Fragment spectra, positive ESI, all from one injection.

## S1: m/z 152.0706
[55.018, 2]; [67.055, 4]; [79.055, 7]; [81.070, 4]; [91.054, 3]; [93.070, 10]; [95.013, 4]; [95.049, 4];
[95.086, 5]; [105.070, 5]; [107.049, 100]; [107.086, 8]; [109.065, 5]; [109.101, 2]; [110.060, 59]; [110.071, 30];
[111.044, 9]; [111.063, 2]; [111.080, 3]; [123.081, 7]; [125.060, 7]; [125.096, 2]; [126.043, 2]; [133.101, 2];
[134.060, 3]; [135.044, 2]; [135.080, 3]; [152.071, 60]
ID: Tentatively Acetaminophen, CC(=O)Nc1ccc(O)cc1 (C8H9NO2, [M+H]+). RT = 14 s.
Peak assignments: m/z 79.055 C6H7+ (loss of C2H3NO2); m/z 81.070 C6H9+ (loss of C2HNO2); m/z 93.070 C7H9+ (loss of CHNO2); m/z 95.013 C5H3O2+ (loss of C3H7N); m/z 107.049 C7H7O+ (loss of CH3NO); m/z 109.065 C7H9O+ (loss of HNCO); m/z 110.060 C6H8NO+ (loss of C2H2O); m/z 111.044 C6H7O2+ (loss of C2H3N); m/z 125.060 C7H9O2+ (loss of HCN); m/z 152.071 C8H10NO2+ precursor
Ranked candidates for C8H9NO2 [M+H]+: Acetaminophen, CC(=O)Nc1ccc(O)cc1 0.68; 4-Hydroxyphenylacetamide, NC(=O)Cc1ccc(O)cc1 0.05; something else 0.27

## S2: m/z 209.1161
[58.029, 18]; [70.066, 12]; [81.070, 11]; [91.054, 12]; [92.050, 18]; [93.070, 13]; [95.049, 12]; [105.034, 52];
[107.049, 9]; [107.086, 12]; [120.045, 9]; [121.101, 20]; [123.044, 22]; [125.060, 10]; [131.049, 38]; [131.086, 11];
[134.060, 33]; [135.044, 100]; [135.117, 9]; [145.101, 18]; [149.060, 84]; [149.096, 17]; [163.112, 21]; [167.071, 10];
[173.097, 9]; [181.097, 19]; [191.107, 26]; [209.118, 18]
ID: Mass differences fit CH2O2 + H2O to 145.101. Fragments with one fitting formula: 163.112 C11H15O+, 149.096 C10H13O+, 145.101 C11H13+, 135.117 C10H15+, 131.086 C10H11+, 121.101 C9H13+, 107.086 C8H11+, 95.049 C6H7O+, 93.070 C7H9+, 91.054 C7H7+, 81.070 C6H9+, 70.066 C4H8N+, 58.029 C2H4NO+. Formula: undetermined. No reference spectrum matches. RT = 16 s

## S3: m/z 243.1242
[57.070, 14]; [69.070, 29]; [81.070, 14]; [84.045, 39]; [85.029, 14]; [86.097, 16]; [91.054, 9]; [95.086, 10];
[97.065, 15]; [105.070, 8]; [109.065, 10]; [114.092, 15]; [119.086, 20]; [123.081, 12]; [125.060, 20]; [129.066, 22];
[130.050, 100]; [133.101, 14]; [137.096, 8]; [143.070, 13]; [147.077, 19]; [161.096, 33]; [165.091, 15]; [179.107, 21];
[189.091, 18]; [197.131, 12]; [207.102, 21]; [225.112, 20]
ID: Mass differences fit CH2O2 + H2O to 179.107, C6H10O4 to 97.065. Fragments with one fitting formula: 133.101 C10H13+, 125.060 C7H9O2+, 123.081 C8H11O+, 119.086 C9H11+, 109.065 C7H9O+, 105.070 C8H9+, 97.065 C6H9O+, 95.086 C7H11+, 91.054 C7H7+, 86.097 C5H12N+, 85.029 C4H5O2+, 84.045 C4H6NO+, 81.070 C6H9+, 69.070 C5H9+, 57.070 C4H9+. Possible markers: 86.097 (leucine or isoleucine immonium), 84.045 (glutamate or glutamine fragment). Formula: undetermined. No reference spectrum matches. RT = 21 s

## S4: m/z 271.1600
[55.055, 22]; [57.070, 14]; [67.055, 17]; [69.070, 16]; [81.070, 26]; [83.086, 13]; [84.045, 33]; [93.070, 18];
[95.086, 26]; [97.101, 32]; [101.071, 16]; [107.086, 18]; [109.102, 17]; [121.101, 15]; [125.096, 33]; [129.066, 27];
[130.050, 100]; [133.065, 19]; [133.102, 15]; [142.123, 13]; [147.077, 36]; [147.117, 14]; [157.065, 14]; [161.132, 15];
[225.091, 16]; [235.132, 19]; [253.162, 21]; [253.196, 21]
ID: Fragments with one fitting formula: 142.123 C8H16NO+, 101.071 C4H9N2O+, 84.045 C4H6NO+, 69.070 C5H9+, 67.055 C5H7+, 57.070 C4H9+, 55.055 C4H7+. Possible markers: 84.045 (glutamate or glutamine fragment). Formula: undetermined. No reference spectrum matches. RT = 24 s

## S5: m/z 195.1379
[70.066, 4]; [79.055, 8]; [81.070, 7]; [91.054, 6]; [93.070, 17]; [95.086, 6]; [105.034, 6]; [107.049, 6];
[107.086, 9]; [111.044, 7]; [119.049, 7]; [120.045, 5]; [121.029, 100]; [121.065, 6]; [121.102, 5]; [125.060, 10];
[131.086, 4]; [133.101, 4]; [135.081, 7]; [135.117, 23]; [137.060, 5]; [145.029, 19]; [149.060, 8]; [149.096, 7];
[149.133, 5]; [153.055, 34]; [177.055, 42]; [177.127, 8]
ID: Ion formula C12H19O2+; adduct and structure open. Much of the strong signal is not assigned to this ion. RT = 31 s

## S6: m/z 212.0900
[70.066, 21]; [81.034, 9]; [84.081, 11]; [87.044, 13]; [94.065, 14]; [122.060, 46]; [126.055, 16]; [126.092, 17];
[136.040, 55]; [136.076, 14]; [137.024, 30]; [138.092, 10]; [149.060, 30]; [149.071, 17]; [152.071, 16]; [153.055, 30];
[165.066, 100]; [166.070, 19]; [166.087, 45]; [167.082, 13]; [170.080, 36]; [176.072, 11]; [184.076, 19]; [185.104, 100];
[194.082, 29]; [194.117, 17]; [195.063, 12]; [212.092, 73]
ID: Mass differences fit NH3 to 195.063, C2H2O to 170.080. Fragments with one fitting formula: 153.055 C8H9O3+, 138.092 C8H12NO+, 136.076 C8H10NO+, 126.092 C7H12NO+, 126.055 C6H8NO2+, 122.060 C7H8NO+, 94.065 C6H8N+, 87.044 C4H7O2+, 84.081 C5H10N+, 70.066 C4H8N+. Possible markers: 70.066 (proline immonium). Formula: undetermined. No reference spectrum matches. RT = 33 s

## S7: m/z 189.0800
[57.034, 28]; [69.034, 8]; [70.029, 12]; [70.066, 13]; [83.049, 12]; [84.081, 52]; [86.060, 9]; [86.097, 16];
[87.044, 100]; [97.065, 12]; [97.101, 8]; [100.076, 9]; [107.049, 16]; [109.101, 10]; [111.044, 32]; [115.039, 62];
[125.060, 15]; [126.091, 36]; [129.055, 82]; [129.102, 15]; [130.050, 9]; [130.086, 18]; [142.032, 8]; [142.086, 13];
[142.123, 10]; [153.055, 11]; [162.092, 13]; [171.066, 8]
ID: Fragments with one fitting formula: 129.102 C6H13N2O+, 126.091 C7H12NO+, 109.101 C8H13+, 100.076 C5H10NO+, 97.101 C7H13+, 97.065 C6H9O+, 86.097 C5H12N+, 86.060 C4H8NO+, 84.081 C5H10N+, 83.049 C5H7O+, 70.066 C4H8N+, 70.029 C3H4NO+, 69.034 C4H5O+, 57.034 C3H5O+. Possible markers: 86.097 (leucine or isoleucine immonium), 84.081 (lysine or pipecolate immonium). Formula: undetermined. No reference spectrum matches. RT = 33 s

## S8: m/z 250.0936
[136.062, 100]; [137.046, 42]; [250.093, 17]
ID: Ion C10H12N5O3+, likely [M+H]+ of C10H11N5O3; structure open. RT = 34 s.
Peak assignments: m/z 136.062 C5H6N5+; m/z 137.046 C5H5N4O+; m/z 250.093 C10H12N5O3+ precursor
Ranked candidates for C10H11N5O3 [M+H]+: Nc1ncnc2c1ncn2C1OC(CO)C2OC21 0.11; Nc1ncnc2c1ncn2C1C=C(O)C(CO)O1 (in silico) 0.07; Nc1ncnc2c1ncn2C1OC(CO)=CC1O 0.06; 2-(6-aminopurin-9-yl)-5-methylideneoxolane-3,4-diol, C=C1OC(n2cnc3c(N)ncnc32)C(O)C1O 0.03; something else 0.73

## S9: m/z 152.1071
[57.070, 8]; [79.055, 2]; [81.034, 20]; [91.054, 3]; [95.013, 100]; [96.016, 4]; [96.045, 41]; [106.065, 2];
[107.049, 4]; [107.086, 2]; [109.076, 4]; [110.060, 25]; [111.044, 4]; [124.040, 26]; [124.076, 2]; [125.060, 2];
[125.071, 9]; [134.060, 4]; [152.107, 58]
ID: Ion C9H14NO+, likely [M+H]+ of C9H13NO; structure open. RT = 35 s

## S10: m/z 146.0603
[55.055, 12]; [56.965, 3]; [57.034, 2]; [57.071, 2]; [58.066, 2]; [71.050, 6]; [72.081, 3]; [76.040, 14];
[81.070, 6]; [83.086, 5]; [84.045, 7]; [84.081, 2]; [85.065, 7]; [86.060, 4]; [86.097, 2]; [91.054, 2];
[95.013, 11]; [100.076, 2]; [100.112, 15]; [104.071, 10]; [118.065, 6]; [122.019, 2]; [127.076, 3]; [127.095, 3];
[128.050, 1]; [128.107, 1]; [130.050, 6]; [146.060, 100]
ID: Best ion formula, uncertain: C9H8NO+. May be an in-source fragment. RT = 37 s

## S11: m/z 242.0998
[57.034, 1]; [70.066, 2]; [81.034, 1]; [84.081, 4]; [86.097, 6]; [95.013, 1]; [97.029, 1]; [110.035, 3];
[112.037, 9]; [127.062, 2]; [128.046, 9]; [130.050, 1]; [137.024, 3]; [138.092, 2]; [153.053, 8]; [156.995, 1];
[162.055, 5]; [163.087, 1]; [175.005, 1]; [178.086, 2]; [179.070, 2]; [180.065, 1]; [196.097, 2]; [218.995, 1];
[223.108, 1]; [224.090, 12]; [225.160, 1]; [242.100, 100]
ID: Tentatively pantothenic acid, CC(C)(CO)C(O)C(=O)NCCC(=O)O (C9H17NO5, [M+Na]+). RT = 37 s.
Peak assignments: m/z 57.034 C3H5O+; m/z 70.066 C4H8N+; m/z 81.034 C5H5O+; m/z 84.081 C5H10N+; m/z 86.097 C5H12N+; m/z 95.013 C5H3O2+; m/z 97.029 C5H5O2+; m/z 112.037 C3H7NNaO2+; m/z 137.024 C7H5O3+; m/z 138.092 C8H12NO+; m/z 153.053 C6H10NaO3+ (loss of C3H7NO2); m/z 224.090 C9H15NNaO4+ (loss of H2O); m/z 242.100 C9H17NNaO5+ precursor
Ranked candidates for C9H17NO5 [M+Na]+: pantothenic acid, CC(C)(CO)C(O)C(=O)NCCC(=O)O 0.56; something else 0.44

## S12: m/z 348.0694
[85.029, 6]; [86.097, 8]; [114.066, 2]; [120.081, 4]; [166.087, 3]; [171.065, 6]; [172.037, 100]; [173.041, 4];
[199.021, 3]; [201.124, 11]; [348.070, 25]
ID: Ion C14H15NNaO8+, likely [M+Na]+ of C14H15NO8; structure open. Class: Organooxygen compounds. RT = 38 s.
Peak assignments: m/z 85.029 C4H5O2+; m/z 171.065 C8H11O4+; m/z 172.037 C8H7NNaO2+; m/z 348.070 C14H15NNaO8+ precursor
Ranked candidates for C14H15NO8 [M+Na]+: Dihyroxy-1H-indole glucuronide I, O=C(O)C1OC(Oc2cc3[nH]ccc3cc2O)C(O)C(O)C1O 0.08; O=C1Nc2ccccc2C1OC1OC(C(=O)O)C(O)C(O)C1O (in silico) 0.05; something else 0.87

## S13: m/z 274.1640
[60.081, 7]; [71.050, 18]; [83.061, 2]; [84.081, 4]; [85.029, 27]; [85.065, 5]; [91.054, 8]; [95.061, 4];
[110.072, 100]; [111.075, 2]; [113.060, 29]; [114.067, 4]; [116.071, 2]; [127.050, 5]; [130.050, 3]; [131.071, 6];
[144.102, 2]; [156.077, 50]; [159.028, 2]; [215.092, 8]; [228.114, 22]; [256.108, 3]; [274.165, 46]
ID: Best ion formula, uncertain: C13H24NO5+. RT = 38 s

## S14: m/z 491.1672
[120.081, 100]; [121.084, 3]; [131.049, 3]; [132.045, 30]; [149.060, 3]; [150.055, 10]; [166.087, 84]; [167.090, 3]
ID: Fragments with one fitting formula: 120.081 C8H10N+. Possible markers: 120.081 (phenylalanine immonium). Candidate ion formulas, none certain: C23H27N2O10+, score 0.50. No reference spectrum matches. RT = 38 s

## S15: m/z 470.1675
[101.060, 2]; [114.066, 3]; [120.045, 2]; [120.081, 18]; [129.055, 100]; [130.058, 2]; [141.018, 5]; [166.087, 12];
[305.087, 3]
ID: Best ion formula, uncertain: C21H28NO11+. A better scan would help confirm this. RT = 39 s.
Peak assignments: m/z 120.081 C8H10N+; m/z 129.055 C6H9O3+; m/z 141.018 C6H5O4+; m/z 166.087 C9H12NO2+

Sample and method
Organism or sample type: Homo sapiens
Instrument: Q Exactive
Study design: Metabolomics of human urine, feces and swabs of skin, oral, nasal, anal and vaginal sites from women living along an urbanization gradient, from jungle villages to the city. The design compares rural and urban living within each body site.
This injection: method: C18 positive ESI, Q Exactive; extract: methanol; clinical group: healthy; material: urine
Data set: Amerindians UrbanizationGradient
